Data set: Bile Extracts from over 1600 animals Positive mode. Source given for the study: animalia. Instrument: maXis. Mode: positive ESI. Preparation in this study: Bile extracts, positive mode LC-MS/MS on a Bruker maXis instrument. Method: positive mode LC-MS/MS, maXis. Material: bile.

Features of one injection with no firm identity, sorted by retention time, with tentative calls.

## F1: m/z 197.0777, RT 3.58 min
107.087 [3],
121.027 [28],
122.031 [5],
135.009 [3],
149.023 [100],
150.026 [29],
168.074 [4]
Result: Unknown.

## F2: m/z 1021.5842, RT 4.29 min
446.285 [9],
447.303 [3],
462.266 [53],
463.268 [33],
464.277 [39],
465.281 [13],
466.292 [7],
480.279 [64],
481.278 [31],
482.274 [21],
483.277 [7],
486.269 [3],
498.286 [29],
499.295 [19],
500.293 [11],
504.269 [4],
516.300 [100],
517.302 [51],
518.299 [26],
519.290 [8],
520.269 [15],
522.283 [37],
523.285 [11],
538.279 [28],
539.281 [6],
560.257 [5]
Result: Tentative composition C52H90N2NaO12S2+.
Ranked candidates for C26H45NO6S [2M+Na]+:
Taurochenodeoxycholic acid, CC(CCC(=O)NCCS(=O)(=O)O)C1CCC2C3C(O)CC4CC(O)CCC4(C)C3CCC12C 0.16
Taurodeoxycholic acid, CC(CCC(=O)NCCS(=O)(=O)O)C1CCC2C3CCC4CC(O)CCC4(C)C3CC(O)C12C 0.09
not listed 0.75

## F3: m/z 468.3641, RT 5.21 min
95.087 [11] C7H11+,
107.083 [20],
109.104 [10],
113.092 [10],
119.082 [9],
133.102 [13] C10H13+,
135.116 [15] C10H15+,
145.099 [15],
147.116 [31] C11H15+,
149.133 [16] C11H17+,
159.120 [17],
161.127 [18],
163.148 [17] C12H19+,
173.131 [10] C13H17+,
175.143 [30],
187.151 [16],
189.157 [11],
199.148 [13] C15H19+,
201.162 [32] C15H21+,
203.177 [17] C15H23+,
211.148 [11] C16H19+,
213.166 [10],
215.179 [38] C16H23+,
229.192 [13],
239.171 [15],
241.191 [10],
243.211 [23] C18H27+,
253.182 [19],
257.231 [15],
305.209 [14],
333.236 [12],
367.307 [10],
413.301 [27],
415.318 [100] C27H43O3+ (loss of 2 H2O + NH3),
416.324 [34],
453.266 [20]
Result: Likely formula C27H46O5 ([M+NH4]+, ion C27H50NO5+). Likely class: Steroids and steroid derivatives.
